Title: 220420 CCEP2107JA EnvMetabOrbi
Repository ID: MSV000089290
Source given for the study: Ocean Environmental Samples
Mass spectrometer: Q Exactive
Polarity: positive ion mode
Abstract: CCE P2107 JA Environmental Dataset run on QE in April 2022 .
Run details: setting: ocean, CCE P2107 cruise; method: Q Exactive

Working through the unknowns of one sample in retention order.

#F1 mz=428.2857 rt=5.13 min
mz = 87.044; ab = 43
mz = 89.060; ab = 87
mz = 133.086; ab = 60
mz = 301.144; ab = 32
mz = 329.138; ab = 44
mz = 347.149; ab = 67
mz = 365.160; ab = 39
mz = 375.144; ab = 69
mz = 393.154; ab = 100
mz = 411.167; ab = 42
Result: The ion is C19H42NO9+. A better scan would help confirm this. Much of the strong signal is not assigned to this ion.

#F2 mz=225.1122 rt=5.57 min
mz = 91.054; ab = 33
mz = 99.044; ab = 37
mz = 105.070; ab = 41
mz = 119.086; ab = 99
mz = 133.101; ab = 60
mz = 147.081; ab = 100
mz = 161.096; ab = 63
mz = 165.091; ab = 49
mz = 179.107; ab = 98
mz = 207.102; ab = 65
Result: Ion C12H17O4+, likely [M+H]+ of C12H16O4; structure open. A better scan would help confirm this. Estimated probability 0.76.
Fragment ions: 207.102 = C12H15O3+ loss of H2O | 179.107 = C11H15O2+ loss of CH2O2 | 165.091 = C10H13O2+ loss of C2H4O2 | 161.096 = C11H13O+ loss of CH2O2 + H2O | 147.081 = C10H11O+ loss of C2H6O3 | 133.101 = C10H13+ loss of C2H4O4 | 119.086 = C9H11+ | 105.070 = C8H9+ | 99.044 = C5H7O2+ | 91.054 = C7H7+

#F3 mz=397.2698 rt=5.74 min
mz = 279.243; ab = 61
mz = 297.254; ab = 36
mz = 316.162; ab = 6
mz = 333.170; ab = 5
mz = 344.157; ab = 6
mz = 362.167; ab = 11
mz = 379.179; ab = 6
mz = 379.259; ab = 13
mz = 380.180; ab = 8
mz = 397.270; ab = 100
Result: Ion C21H37N2O5+, likely [M+H]+ of C21H36N2O5; structure open. Estimated probability 0.82.
Fragment ions: 397.270 = C21H37N2O5+ precursor | 379.259 = C21H35N2O4+ loss of H2O | 297.254 = C17H33N2O2+ | 279.243 = C17H31N2O+

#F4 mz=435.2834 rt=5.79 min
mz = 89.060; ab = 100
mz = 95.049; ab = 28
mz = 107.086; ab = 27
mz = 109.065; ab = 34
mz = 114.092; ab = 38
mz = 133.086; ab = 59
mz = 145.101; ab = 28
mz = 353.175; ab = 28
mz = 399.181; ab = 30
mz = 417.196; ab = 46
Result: Fragments with one fitting formula: 145.101 C11H13+, 133.086 C6H13O3+, 114.092 C6H12NO+, 109.065 C7H9O+, 107.086 C8H11+, 95.049 C6H7O+, 89.060 C4H9O2+.

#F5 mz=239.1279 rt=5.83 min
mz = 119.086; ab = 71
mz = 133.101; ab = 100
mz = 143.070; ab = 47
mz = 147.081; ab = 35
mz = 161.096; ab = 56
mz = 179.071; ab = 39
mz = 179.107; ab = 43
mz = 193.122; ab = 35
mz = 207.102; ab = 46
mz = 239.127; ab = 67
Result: Ion C13H19O4+, likely [M+H]+ of C13H18O4; structure open. Estimated probability 0.73.
Fragment ions: 239.127 = C13H19O4+ precursor | 207.102 = C12H15O3+ loss of CH4O | 193.122 = C12H17O2+ loss of CH2O2 | 179.107 = C11H15O2+ loss of C2H4O2 | 179.071 = C10H11O3+ loss of C3H8O | 161.096 = C11H13O+ loss of C2H6O3 | 147.081 = C10H11O+ loss of C3H8O3 | 143.070 = C7H11O3+ loss of C6H8O | 133.101 = C10H13+ | 119.086 = C9H11+

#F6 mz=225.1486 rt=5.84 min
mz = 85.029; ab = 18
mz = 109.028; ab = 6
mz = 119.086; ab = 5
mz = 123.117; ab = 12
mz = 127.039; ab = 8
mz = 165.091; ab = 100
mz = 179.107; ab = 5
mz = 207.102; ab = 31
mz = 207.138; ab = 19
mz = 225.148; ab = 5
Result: Ion C13H21O3+, likely [M+H]+ of C13H20O3; structure open. Estimated probability 0.85.
Fragment ions: 225.148 = C13H21O3+ precursor | 207.138 = C13H19O2+ loss of H2O | 179.107 = C11H15O2+ loss of C2H6O | 165.091 = C10H13O2+ loss of C3H8O | 127.039 = C6H7O3+ loss of C7H14 | 123.117 = C9H15+ | 119.086 = C9H11+ | 109.028 = C6H5O2+ | 85.029 = C4H5O2+

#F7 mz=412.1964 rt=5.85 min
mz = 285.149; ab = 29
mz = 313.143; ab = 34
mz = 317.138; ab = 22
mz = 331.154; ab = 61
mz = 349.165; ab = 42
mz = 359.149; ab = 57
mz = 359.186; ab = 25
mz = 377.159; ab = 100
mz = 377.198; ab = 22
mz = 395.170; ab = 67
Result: Ion C20H30NO8+, likely [M+NH4]+ of C20H26O8; structure open. Estimated probability 0.99.
Fragment ions: 395.170 = C20H27O8+ loss of NH3 | 359.149 = C20H23O6+ loss of 2 H2O + NH3 | 349.165 = C19H25O6+ loss of CH5NO2 | 331.154 = C19H23O5+ loss of CH7NO3 | 317.138 = C18H21O5+ loss of C2H9NO3 | 313.143 = C19H21O4+ loss of CH9NO4 | 285.149 = C18H21O3+

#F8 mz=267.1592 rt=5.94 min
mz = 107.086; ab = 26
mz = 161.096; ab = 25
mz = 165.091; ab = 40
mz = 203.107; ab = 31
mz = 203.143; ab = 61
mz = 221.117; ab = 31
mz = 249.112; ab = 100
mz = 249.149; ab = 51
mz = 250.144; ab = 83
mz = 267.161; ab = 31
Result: The ion is C15H23O4+. Estimated probability 1.00.
Fragment ions: 267.161 = C15H23O4+ precursor | 249.149 = C15H21O3+ loss of H2O | 221.117 = C13H17O3+ loss of C2H6O | 203.143 = C14H19O+ loss of CH2O2 + H2O | 203.107 = C13H15O2+ loss of C2H8O2 | 165.091 = C10H13O2+ | 161.096 = C11H13O+ | 107.086 = C8H11+

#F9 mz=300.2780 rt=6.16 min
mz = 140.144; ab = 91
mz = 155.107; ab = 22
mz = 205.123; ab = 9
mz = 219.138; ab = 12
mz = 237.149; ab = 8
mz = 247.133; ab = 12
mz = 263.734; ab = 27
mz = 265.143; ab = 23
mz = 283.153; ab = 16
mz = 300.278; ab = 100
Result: No confident match or formula.

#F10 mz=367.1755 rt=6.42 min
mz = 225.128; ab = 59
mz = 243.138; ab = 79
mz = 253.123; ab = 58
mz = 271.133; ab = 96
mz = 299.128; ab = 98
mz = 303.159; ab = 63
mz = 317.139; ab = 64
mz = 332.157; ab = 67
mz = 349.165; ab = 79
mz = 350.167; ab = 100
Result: Ion C19H27O7+, likely [M+H]+ of C19H26O7; structure open. Estimated probability 0.96.
Fragment ions: 349.165 = C19H25O6+ loss of H2O | 317.139 = C18H21O5+ loss of CH6O2 | 303.159 = C18H23O4+ loss of CH2O2 + H2O | 299.128 = C18H19O4+ loss of CH8O3 | 271.133 = C17H19O3+ loss of C2H8O4 | 253.123 = C17H17O2+ | 243.138 = C16H19O2+ | 225.128 = C16H17O+

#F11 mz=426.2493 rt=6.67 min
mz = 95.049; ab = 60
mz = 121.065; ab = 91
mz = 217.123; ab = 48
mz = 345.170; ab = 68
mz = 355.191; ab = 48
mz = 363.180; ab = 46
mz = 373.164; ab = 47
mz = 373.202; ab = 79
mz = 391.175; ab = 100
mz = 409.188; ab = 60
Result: Ion C22H36NO7+, likely [M+NH4]+ of C22H32O7; structure open. Estimated probability 0.97.
Fragment ions: 373.202 = C22H29O5+ loss of 2 H2O + NH3 | 363.180 = C20H27O6+ loss of C2H9NO | 355.191 = C22H27O4+ loss of H9NO3 | 345.170 = C20H25O5+ loss of C2H11NO2 | 217.123 = C14H17O2+ | 121.065 = C8H9O+ | 95.049 = C6H7O+

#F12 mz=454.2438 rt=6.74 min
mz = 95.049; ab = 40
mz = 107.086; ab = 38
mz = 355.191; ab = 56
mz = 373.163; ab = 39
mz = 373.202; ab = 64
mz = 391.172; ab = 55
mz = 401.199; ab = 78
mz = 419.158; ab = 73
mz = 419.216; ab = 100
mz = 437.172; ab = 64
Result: Ion C23H36NO8+, likely [M+NH4]+ of C23H32O8; structure open. Estimated probability 0.93.
Fragment ions: 373.202 = C22H29O5+ loss of CH7NO3 | 355.191 = C22H27O4+ loss of CH9NO4 | 107.086 = C8H11+ | 95.049 = C6H7O+

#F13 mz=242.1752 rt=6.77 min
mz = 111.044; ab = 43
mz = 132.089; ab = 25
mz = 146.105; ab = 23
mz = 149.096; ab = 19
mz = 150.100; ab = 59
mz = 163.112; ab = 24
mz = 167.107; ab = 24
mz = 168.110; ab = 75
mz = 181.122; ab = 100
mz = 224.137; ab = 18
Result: The ion is C13H24NO3+. A better scan would help confirm this. Estimated probability 0.98.
Fragment ions: 181.122 = C11H17O2+ loss of C2H7NO | 167.107 = C10H15O2+ loss of C3H9NO | 163.112 = C11H15O+ loss of C2H9NO2 | 149.096 = C10H13O+ loss of C3H11NO2 | 111.044 = C6H7O2+

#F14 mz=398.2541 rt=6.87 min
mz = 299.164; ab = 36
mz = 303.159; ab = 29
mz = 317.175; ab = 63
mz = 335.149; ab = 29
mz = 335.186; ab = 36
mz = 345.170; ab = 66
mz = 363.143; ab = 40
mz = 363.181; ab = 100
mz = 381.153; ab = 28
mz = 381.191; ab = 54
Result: Best ion formula, uncertain: C21H36NO6+. This ion alone may not settle the call. Much of the strong signal is not assigned to this ion.

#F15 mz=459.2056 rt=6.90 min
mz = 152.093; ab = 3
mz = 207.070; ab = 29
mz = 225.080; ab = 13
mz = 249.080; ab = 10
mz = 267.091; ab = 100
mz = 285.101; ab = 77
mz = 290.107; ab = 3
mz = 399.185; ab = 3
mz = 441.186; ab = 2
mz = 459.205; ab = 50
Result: Best ion formula, uncertain: C21H32NO10+. What was isolated is the M+1 isotope of that ion.

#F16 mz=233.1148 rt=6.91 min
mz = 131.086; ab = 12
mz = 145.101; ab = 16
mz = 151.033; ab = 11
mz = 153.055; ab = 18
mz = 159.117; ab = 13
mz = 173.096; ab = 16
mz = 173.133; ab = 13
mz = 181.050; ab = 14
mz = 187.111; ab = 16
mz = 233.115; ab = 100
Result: Ion C12H18NaO3+, likely [M+Na]+ of C12H18O3; structure open. A better scan would help confirm this. Estimated probability 0.72.
Fragment ions: 233.115 = C12H18NaO3+ precursor | 173.096 = C12H13O+ loss of H5NaO2 | 159.117 = C12H15+ loss of H3NaO3 | 153.055 = C8H9O3+ loss of C4H9Na | 145.101 = C11H13+ loss of CH5NaO3 | 131.086 = C10H11+

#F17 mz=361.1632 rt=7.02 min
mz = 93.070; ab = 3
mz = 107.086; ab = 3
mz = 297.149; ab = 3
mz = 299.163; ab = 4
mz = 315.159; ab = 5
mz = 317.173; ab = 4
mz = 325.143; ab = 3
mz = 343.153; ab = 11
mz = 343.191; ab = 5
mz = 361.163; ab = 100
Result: Precursor loses H2O to 343.153, 2 H2O to 325.143, CO2 to 317.173, CH2O2 to 315.159. Fragments with one fitting formula: 107.086 C8H11+, 93.070 C7H9+.

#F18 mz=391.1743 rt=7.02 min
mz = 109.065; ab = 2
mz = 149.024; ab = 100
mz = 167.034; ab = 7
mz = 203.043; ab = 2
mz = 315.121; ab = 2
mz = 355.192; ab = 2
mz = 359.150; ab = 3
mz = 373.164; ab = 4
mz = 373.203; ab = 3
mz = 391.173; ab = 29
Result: Ion C21H27O7+, likely [M+H]+ of C21H26O7; structure open. Estimated probability 0.79.
Fragment ions: 391.173 = C21H27O7+ precursor | 167.034 = C8H7O4+ | 149.024 = C8H5O3+

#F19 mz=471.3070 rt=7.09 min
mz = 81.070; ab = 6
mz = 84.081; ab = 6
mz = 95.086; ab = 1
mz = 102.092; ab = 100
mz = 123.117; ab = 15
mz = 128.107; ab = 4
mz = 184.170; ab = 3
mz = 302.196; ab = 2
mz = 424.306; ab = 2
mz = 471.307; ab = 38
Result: Best ion formula, uncertain: C24H43N2O7+. Estimated probability 0.80.
Fragment ions: 471.307 = C24H43N2O7+ precursor | 128.107 = C7H14NO+ | 123.117 = C9H15+ | 102.092 = C5H12NO+ | 84.081 = C5H10N+ | 81.070 = C6H9+

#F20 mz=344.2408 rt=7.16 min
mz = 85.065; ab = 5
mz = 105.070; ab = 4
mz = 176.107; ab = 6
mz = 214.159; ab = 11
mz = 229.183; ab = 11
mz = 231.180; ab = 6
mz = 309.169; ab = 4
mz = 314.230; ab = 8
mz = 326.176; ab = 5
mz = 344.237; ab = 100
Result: Precursor loses CH2O to 314.230. Fragments with one fitting formula: 105.070 C8H9+, 85.065 C5H9O+.

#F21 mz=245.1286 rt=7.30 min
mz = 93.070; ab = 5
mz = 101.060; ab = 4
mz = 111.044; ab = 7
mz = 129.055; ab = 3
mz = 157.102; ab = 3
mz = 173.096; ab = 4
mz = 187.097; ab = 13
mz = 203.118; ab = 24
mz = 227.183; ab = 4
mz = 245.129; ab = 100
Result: Best ion formula, uncertain: C14H17N2O2+. Estimated probability 0.75.
Fragment ions: 245.129 = C14H17N2O2+ precursor | 203.118 = C12H15N2O+ loss of C2H2O | 173.096 = C12H13O+ loss of C2H4N2O | 157.102 = C12H13+ loss of C2H4N2O2 | 111.044 = C6H7O2+ | 101.060 = C5H9O2+ | 93.070 = C7H9+

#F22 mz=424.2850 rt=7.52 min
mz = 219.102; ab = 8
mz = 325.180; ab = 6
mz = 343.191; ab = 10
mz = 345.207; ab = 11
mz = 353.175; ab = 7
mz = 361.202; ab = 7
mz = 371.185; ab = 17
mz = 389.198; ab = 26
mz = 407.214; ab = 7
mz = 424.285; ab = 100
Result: Unknown.

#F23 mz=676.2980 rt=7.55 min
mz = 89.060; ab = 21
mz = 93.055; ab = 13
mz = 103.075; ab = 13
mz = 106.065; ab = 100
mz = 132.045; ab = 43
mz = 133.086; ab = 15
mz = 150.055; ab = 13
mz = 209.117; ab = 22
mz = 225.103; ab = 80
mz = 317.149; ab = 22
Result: Ion C35H42N5O9+, likely [M+NH4]+ of C35H38N4O9; structure open. A better scan would help confirm this. Estimated probability 0.87.
Fragment ions: 317.149 = C17H21N2O4+ | 225.103 = C14H13N2O+ | 209.117 = C12H17O3+ | 150.055 = C8H8NO2+ | 132.045 = C8H6NO+ | 106.065 = C7H8N+ | 103.075 = C5H11O2+ | 93.055 = C3H9O3+
Structure candidates for C35H38N4O9 [M+NH4]+, most likely first: O=C(Nc1ccc(Cc2ccc(NC(=O)OCC(O)CO)cc2)cc1)Nc1ccc(Cc2ccc(NC(=O)OCC(O)CO)cc2)cc1 (in silico), p=0.16 | not listed, p=0.84

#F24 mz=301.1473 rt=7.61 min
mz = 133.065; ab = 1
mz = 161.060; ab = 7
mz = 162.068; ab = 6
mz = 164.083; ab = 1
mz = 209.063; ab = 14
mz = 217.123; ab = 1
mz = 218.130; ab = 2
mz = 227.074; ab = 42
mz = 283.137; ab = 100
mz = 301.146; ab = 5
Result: Formula candidates: C15H25O4S+ (84% of fragment height). If right, neutral C15H24O4S, [M+H]+. Under C15H25O4S+: fragments: 283.137 C15H23O3S+, 227.074 C11H15O3S+, 161.060 C10H9O2+. Precursor loses H2O to 283.137.

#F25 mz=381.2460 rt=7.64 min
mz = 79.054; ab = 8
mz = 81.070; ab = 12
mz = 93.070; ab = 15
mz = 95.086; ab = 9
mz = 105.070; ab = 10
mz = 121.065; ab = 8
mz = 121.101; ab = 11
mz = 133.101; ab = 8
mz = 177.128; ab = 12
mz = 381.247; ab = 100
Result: Formula candidates: C22H37O3S+ (100% of fragment height). Under C22H37O3S+: assigned ions: 177.128 C12H17O+, 133.101 C10H13+, 121.101 C9H13+, 121.065 C8H9O+, 105.070 C8H9+, 95.086 C7H11+, 93.070 C7H9+, 81.070 C6H9+, 79.054 C6H7+.

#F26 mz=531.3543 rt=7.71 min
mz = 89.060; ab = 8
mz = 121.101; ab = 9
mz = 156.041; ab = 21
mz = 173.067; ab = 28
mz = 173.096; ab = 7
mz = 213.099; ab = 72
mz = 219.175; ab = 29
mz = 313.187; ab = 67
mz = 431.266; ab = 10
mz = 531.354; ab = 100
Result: Formula candidates: C29H47N4O5+ (100% of fragment height). Fragments with one fitting formula: 121.101 C9H13+, 89.060 C4H9O2+.

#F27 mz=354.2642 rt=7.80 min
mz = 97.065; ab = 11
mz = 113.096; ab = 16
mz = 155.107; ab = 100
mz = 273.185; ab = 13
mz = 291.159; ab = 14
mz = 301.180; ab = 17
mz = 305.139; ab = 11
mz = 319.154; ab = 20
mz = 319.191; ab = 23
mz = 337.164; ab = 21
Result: Ion C20H36NO4+, likely [M+NH4]+ of C20H32O4; structure open. Estimated probability 0.73.
Fragment ions: 273.185 = C18H25O2+ loss of C2H11NO2 | 155.107 = C9H15O2+ | 113.096 = C7H13O+ | 97.065 = C6H9O+

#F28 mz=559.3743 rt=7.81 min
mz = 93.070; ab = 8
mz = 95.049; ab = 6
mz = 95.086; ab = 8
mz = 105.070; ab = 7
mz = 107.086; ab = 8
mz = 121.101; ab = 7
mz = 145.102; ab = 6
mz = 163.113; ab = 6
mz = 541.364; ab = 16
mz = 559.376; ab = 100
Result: Best ion formula, uncertain: C32H51N2O6+. Estimated probability 0.59.
Fragment ions: 559.376 = C32H51N2O6+ precursor | 541.364 = C32H49N2O5+ loss of H2O | 145.102 = C11H13+ | 121.101 = C9H13+ | 107.086 = C8H11+ | 105.070 = C8H9+ | 95.086 = C7H11+ | 95.049 = C6H7O+ | 93.070 = C7H9+

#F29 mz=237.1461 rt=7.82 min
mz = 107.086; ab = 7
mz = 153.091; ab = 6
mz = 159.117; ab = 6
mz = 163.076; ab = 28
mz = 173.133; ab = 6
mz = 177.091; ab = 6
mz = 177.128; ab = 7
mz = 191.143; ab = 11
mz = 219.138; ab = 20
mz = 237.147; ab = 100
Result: Ion C12H22NaO3+, likely [M+Na]+ of C12H22O3; structure open. This ion alone may not settle the call. Estimated probability 0.90.
Fragment ions: 237.147 = C12H22NaO3+ precursor | 177.128 = C12H17O+ loss of H5NaO2 | 159.117 = C12H15+ loss of H7NaO3 | 153.091 = C9H13O2+ loss of C3H9NaO | 107.086 = C8H11+

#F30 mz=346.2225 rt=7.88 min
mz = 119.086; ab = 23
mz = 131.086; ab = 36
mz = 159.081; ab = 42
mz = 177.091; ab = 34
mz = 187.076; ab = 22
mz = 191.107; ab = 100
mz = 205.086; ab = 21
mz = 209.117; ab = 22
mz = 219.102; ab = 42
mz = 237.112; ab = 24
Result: Likely calcium adduct ion: CaC12H35N4O3Na+. Estimated probability 0.50.
